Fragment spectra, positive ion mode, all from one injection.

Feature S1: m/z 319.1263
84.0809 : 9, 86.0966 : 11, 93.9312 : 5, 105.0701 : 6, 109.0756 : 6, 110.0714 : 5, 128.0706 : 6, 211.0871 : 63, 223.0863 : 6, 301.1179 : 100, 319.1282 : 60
C16H19N2O5+; most likely C16H18N2O5 as [M+H]+. No structure assigned. It comes off at 0.6 min.
Annotated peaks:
84.0809 C5H10N+
86.0966 C5H12N+
105.0701 C8H9+
109.0756 C6H9N2+
128.0706 C6H10NO2+ (C10H9NO3 lost)
211.0871 C13H11N2O+ (C3H8O4 lost)
223.0863 C14H11N2O+ (C2H8O4 lost)
301.1179 C16H17N2O4+ (H2O lost)
319.1282 C16H19N2O5+ precursor
Structure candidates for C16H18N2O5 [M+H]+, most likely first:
11% 1-(9H-pyrido[3,4-b]indol-1-yl)pentane-1,2,3,4,5-pentol, OCC(O)C(O)C(O)C(O)c1nccc2c1[nH]c1ccccc12 (in silico)
6% OCc1cc2c([nH]c3ccccc32)c(C(O)C(O)C(O)CO)n1
4% 1-(1H-perimidin-2-yl)pentane-1,2,3,4,5-pentol, OCC(O)C(O)C(O)C(O)C1=Nc2cccc3cccc(c23)N1
79% none of these

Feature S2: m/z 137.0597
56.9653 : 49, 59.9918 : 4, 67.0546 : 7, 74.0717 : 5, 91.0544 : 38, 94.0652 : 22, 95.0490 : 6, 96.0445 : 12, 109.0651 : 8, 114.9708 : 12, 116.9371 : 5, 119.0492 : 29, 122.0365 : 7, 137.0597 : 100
The ion is C8H9O2+. It comes off at 0.8 min.
Annotated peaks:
67.0546 C5H7+ (C3H2O2 lost)
91.0544 C7H7+ (CH2O2 lost)
95.0490 C6H7O+ (C2H2O lost)
109.0651 C7H9O+ (CO lost)
119.0492 C8H7O+ (H2O lost)
122.0365 C7H6O2+•
137.0597 C8H9O2+ precursor

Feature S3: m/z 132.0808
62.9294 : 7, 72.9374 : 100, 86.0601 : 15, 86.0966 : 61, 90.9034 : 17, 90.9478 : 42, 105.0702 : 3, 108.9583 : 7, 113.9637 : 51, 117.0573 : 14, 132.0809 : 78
Ion formula probably C9H10N+. Some main peaks are unassigned, so the spectrum may be mixed. It comes off at 0.9 min.

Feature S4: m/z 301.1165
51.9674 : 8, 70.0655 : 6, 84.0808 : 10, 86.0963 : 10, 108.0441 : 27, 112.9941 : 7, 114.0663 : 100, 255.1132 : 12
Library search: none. Formula: undetermined. Low-mass fragments fit 114.0663 C4H8N3O+, 86.0963 C5H12N+, 84.0808 C5H10N+, 70.0655 C4H8N+. It comes off at 1.0 min.

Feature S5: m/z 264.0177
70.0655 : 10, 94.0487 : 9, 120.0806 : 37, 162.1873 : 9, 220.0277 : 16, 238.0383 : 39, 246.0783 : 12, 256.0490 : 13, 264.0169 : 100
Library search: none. Formula: undetermined. Losses from the precursor: CO2 to 220.0277. Low-mass fragments fit 70.0655 C4H8N+. It comes off at 1.6 min.

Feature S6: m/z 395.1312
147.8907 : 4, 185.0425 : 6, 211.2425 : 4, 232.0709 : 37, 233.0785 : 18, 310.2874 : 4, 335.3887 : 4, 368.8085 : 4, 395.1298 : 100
[M+Na]+ of C17H24O9; probably Syringin, COc1cc(C=CCO)cc(OC)c1OC1OC(CO)C(O)C(O)C1O or a near isomer. Likely class: Organooxygen compounds. It comes off at 2.1 min.
Annotated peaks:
185.0425 C6H10NaO5+
232.0709 C11H13NaO4+•
233.0785 C11H14NaO4+ (C6H10O5 lost)
395.1298 C17H24NaO9+ precursor
Structure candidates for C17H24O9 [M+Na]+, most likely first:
87% Syringin, COc1cc(C=CCO)cc(OC)c1OC1OC(CO)C(O)C(O)C1O
13% none of these

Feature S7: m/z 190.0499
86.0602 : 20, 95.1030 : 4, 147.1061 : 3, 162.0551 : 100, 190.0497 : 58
C10H8NO3+; most likely C10H7NO3 as [M+H]+. No structure assigned. It comes off at 2.1 min.
Annotated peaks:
162.0551 C9H8NO2+ (CO lost)
190.0497 C10H8NO3+ precursor
Structure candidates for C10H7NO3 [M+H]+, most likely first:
41% Kynurenic acid, O=C(O)c1cc(=O)c2ccccc2[nH]1
5% (8-hydroxyquinolin-2-yl) formate, O=COc1ccc2cccc(O)c2n1
3% 4-acetyl-1,3-benzoxazole-2-carbaldehyde, CC(=O)c1cccc2oc(C=O)nc12
51% none of these

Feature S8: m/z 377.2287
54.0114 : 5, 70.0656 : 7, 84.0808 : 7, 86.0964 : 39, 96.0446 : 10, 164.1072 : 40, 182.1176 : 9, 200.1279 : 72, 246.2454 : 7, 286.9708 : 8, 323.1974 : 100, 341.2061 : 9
C17H33N2O7+; most likely C17H32N2O7 as [M+H]+. No structure assigned. It comes off at 2.1 min.
Annotated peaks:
70.0656 C4H8N+
84.0808 C5H10N+
86.0964 C5H12N+
96.0446 C5H6NO+
164.1072 C10H14NO+
182.1176 C10H16NO2+ (C7H17NO5 lost)
200.1279 C10H18NO3+ (C7H15NO4 lost)
323.1974 C17H27N2O4+ (3 H2O lost)
341.2061 C17H29N2O5+ (2 H2O lost)

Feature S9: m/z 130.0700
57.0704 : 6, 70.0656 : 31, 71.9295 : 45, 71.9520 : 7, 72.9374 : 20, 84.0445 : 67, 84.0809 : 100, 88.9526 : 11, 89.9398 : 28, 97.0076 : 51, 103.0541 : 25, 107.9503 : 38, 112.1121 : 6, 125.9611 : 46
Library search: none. Formula: undetermined. Low-mass fragments fit 84.0809 C5H10N+, 70.0656 C4H8N+, 57.0704 C4H9+. It comes off at 2.3 min.

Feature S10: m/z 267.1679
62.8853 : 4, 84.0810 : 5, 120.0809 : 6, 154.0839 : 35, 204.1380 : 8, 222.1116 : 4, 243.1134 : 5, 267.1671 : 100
C12H24N2NaO3+; most likely C12H24N2O3 as [M+Na]+. No structure assigned. Likely class: Carboxylic acids and derivatives. It comes off at 2.3 min.
Annotated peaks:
84.0810 C5H10N+ (C7H14NNaO3 lost)
120.0809 C8H10N+ (C4H14NNaO3 lost)
154.0839 C6H13NNaO2+ (C6H11NO lost)
267.1671 C12H24N2NaO3+ precursor
Structure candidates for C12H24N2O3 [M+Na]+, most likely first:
48% Leucylleucine, CC(C)CC(N)C(=O)NC(CC(C)C)C(=O)O
52% none of these

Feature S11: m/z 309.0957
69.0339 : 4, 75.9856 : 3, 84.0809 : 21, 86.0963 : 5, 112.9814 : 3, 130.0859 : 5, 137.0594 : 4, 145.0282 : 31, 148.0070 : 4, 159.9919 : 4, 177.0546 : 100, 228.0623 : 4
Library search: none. Formula candidates: C9H18N4O6P+, score 0.08. Losses from the precursor: C5H8O4 to 177.0546. Low-mass fragments fit 86.0963 C5H12N+, 84.0809 C5H10N+. It comes off at 2.5 min.

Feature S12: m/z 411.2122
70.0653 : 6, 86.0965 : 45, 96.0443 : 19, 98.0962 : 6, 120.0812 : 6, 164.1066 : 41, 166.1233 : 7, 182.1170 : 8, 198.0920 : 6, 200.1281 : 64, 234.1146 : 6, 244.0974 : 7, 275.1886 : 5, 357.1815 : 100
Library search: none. Formula candidates: C20H31N2O7+, score 0.32. Losses from the precursor: 3 H2O to 357.1815. Low-mass fragments fit 166.1233 C10H16NO+, 120.0812 C8H10N+, 98.0962 C6H12N+, 96.0443 C5H6NO+, 86.0965 C5H12N+, 70.0653 C4H8N+. It comes off at 2.6 min.

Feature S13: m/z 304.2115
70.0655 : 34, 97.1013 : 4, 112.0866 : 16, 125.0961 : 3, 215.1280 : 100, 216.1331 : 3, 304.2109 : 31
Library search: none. Formula candidates: C15H30NO5+, score 0.73. Assuming C15H30NO5+: peaks explained: 215.1280 C11H19O4+, 70.0655 C4H8N+. It comes off at 2.7 min.

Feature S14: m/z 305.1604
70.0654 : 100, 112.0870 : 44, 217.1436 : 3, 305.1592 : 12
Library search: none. Formula candidates: C15H21N4O3+, score 0.60. If right, neutral C15H20N4O3, [M+H]+. Assuming C15H21N4O3+: peaks explained: 112.0870 C5H10N3+, 70.0654 C4H8N+. It comes off at 2.8 min.

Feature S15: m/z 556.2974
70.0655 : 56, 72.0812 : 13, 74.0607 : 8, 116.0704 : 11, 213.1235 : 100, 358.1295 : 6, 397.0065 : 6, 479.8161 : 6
C25H42N5O9+; most likely C25H41N5O9 as [M+H]+. No structure assigned. Another ion of the same compound would help confirm this. It comes off at 2.8 min.
Annotated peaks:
70.0655 C4H8N+
72.0812 C4H10N+
74.0607 C3H8NO+
116.0704 C5H10NO2+
213.1235 C10H17N2O3+

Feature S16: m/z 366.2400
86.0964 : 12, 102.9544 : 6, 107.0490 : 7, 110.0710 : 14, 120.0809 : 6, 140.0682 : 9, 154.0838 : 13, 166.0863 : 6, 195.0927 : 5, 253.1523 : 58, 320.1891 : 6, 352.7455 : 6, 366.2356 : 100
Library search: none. Formula: undetermined. Low-mass fragments fit 120.0809 C8H10N+, 110.0710 C5H8N3+, 107.0490 C7H7O+, 86.0964 C5H12N+. It comes off at 2.9 min.

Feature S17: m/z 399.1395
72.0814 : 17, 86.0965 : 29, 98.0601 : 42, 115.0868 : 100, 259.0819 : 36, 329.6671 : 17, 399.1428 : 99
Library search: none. Formula candidates: C17H23N2O9+, score 0.75. If right, neutral C17H22N2O9, [M+H]+. Assuming C17H23N2O9+: main product ions: 259.0819 C11H15O7+, 115.0868 C5H11N2O+, 98.0601 C5H8NO+, 86.0965 C5H12N+, 72.0814 C4H10N+. It comes off at 3.0 min.

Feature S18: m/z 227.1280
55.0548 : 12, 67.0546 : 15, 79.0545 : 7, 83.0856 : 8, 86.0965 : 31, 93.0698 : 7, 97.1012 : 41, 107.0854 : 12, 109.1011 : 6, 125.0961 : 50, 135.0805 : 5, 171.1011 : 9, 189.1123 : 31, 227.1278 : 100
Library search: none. Formula: undetermined. Low-mass fragments fit 135.0805 C9H11O+, 125.0961 C8H13O+, 109.1011 C8H13+, 107.0854 C8H11+, 97.1012 C7H13+, 93.0698 C7H9+, 86.0965 C5H12N+, 83.0856 C6H11+, 79.0545 C6H7+, 67.0546 C5H7+, 55.0548 C4H7+. It comes off at 3.0 min.

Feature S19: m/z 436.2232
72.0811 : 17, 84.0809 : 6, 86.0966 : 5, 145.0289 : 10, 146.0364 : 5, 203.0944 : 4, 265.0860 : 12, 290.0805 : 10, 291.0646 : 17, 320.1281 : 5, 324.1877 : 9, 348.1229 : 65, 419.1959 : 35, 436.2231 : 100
C25H30N3O4+; most likely C25H29N3O4 as [M+H]+. No structure assigned. It comes off at 3.0 min.
Annotated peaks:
72.0811 C4H10N+
84.0809 C5H10N+
86.0966 C5H12N+
145.0289 C9H5O2+
265.0860 C17H13O3+ (C8H17N3O lost)
290.0805 C18H12NO3+ (C7H18N2O lost)
291.0646 C18H11O4+ (C7H19N3 lost)
320.1281 C20H18NO3+ (C5H12N2O lost)
348.1229 C21H18NO4+ (C4H12N2 lost)
419.1959 C25H27N2O4+ (NH3 lost)
436.2231 C25H30N3O4+ precursor
Structure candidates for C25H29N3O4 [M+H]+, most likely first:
22% Cadabicine, O=C1C=Cc2ccc(O)c(c2)Oc2ccc(cc2)C=CC(=O)NCCCNCCCCN1
6% O=C1C=Cc2ccc(cc2)Oc2cc(ccc2O)C=CC(=O)NCCCNCCCCN1 (in silico)
72% none of these

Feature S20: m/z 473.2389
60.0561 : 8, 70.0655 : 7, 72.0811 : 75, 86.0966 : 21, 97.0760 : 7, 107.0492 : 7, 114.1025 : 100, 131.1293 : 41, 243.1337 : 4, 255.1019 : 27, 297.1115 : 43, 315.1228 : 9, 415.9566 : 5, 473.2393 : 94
C24H33N4O6+; most likely C24H32N4O6 as [M+H]+. No structure assigned. This scan alone may not settle the call. It comes off at 3.1 min.
Annotated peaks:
70.0655 C4H8N+
72.0811 C4H10N+
86.0966 C5H12N+
97.0760 C5H9N2+
107.0492 C7H7O+
114.1025 C5H12N3+
131.1293 C5H15N4+
243.1337 C11H19N2O4+
255.1019 C16H15O3+
297.1115 C18H17O4+ (C6H16N4O2 lost)
315.1228 C18H19O5+ (C6H14N4O lost)
473.2393 C24H33N4O6+ precursor

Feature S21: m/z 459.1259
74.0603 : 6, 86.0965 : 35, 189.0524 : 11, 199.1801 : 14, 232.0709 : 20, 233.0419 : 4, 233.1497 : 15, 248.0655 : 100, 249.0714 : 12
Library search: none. Formula: undetermined. Low-mass fragments fit 86.0965 C5H12N+, 74.0603 C3H8NO+. It comes off at 3.3 min.

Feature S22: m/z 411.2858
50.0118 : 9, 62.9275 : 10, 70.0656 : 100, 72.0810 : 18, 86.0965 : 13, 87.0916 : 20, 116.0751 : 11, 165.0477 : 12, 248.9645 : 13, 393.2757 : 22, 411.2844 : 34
Ion formula probably C22H39N2O5+. This scan alone may not settle the call. It comes off at 3.3 min.
Annotated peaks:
70.0656 C4H8N+
72.0810 C4H10N+
86.0965 C5H12N+
87.0916 C4H11N2+
393.2757 C22H37N2O4+ (H2O lost)
411.2844 C22H39N2O5+ precursor

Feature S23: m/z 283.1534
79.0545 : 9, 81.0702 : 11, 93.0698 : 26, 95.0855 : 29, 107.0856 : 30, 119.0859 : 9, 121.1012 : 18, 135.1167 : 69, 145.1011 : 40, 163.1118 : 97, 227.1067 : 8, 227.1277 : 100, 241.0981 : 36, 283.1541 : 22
C15H23O5+; most likely C15H22O5 as [M+H]+. No structure assigned. It comes off at 3.6 min.
Annotated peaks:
79.0545 C6H7+
81.0702 C6H9+
93.0698 C7H9+ (C8H14O5 lost)
95.0855 C7H11+ (C8H12O5 lost)
107.0856 C8H11+ (C7H12O5 lost)
119.0859 C9H11+ (C6H12O5 lost)
121.1012 C9H13+ (C6H10O5 lost)
135.1167 C10H15+ (C5H8O5 lost)
145.1011 C11H13+ (C4H10O5 lost)
163.1118 C11H15O+ (C4H8O4 lost)
227.1277 C12H19O4+ (C3H4O lost)
283.1541 C15H23O5+ precursor

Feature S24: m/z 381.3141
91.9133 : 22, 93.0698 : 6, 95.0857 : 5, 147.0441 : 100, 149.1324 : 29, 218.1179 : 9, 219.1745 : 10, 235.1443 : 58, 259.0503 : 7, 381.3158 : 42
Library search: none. Formula: undetermined. Low-mass fragments fit 149.1324 C11H17+, 95.0857 C7H11+, 93.0698 C7H9+. It comes off at 3.6 min.

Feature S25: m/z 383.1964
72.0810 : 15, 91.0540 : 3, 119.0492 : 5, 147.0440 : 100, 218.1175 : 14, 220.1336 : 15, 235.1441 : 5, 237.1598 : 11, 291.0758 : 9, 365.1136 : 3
C22H27N2O4+; most likely C22H26N2O4 as [M+H]+. No structure assigned. Likely class: Cinnamic acids and derivatives. It comes off at 3.7 min.
Annotated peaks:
72.0810 C4H10N+
119.0492 C8H7O+
147.0440 C9H7O2+
218.1175 C13H16NO2+ (C9H11NO2 lost)
220.1336 C13H18NO2+ (C9H9NO2 lost)
235.1441 C13H19N2O2+ (C9H8O2 lost)
237.1598 C13H21N2O2+ (C9H6O2 lost)
Structure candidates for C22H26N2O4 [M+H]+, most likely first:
16% O=C(C=Cc1ccc(O)cc1)NCCCCNC(=O)CCc1ccc(O)cc1 (in silico)
84% none of these

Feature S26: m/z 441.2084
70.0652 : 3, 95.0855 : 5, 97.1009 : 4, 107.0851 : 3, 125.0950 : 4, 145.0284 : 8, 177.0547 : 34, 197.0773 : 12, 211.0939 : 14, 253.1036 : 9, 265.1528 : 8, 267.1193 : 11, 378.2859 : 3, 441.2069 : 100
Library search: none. Formula: undetermined. Low-mass fragments fit 107.0851 C8H11+, 97.1009 C7H13+, 95.0855 C7H11+, 70.0652 C4H8N+. It comes off at 4.3 min.

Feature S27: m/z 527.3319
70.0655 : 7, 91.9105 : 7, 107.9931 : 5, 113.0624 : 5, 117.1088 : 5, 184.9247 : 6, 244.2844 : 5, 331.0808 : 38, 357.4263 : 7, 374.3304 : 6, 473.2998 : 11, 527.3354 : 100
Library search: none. Formula: undetermined. Losses from the precursor: 3 H2O to 473.2998. Low-mass fragments fit 70.0655 C4H8N+. It comes off at 4.5 min.

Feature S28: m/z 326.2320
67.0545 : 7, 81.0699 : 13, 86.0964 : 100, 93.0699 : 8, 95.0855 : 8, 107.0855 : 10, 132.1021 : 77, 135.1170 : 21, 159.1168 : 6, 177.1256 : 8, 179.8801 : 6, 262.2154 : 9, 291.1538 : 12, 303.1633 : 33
C18H32NO4+; most likely C18H31NO4 as [M+H]+. No structure assigned. It comes off at 4.5 min.
Annotated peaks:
67.0545 C5H7+
81.0699 C6H9+
86.0964 C5H12N+
93.0699 C7H9+
95.0855 C7H11+
107.0855 C8H11+
132.1021 C6H14NO2+ (C12H18O2 lost)
135.1170 C10H15+ (C8H17NO4 lost)
159.1168 C12H15+ (C6H17NO4 lost)
262.2154 C17H28NO+ (CH2O2 + H2O lost)

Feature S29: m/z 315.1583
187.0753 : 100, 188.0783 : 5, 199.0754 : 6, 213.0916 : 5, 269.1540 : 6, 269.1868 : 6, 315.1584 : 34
Tentatively CC(=O)c1ccc2c(c1)C(=O)CC1C(C)(C(=O)O)CCCC21C (C19H22O4, [M+H]+). Likely class: Prenol lipids. It comes off at 4.7 min.
Annotated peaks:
187.0753 C12H11O2+ (C7H12O2 lost)
199.0754 C13H11O2+ (C6H12O2 lost)
213.0916 C14H13O2+ (C5H10O2 lost)
269.1540 C18H21O2+ (CH2O2 lost)
315.1584 C19H23O4+ precursor
Structure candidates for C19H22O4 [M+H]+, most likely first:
57% CC(=O)c1ccc2c(c1)C(=O)CC1C(C)(C(=O)O)CCCC21C
43% none of these

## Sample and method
Source: Mus musculus
Mass spectrometer: Q Exactive
Study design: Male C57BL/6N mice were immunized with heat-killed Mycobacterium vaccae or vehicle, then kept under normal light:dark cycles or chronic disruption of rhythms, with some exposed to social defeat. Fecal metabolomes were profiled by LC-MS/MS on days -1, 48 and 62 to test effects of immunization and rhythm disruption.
Sample: setting: chronic disruption of rhythms; latitude and longitude as deposited: 40.10 N, 107.25 W; method: C18 reverse phase, positive mode, Q Exactive; strain: C57BL/6N; time: day 48; material: feces; treatment: vehicle (borate-buffered saline); social defeat: SD
Data set: ONR Primary - Stool
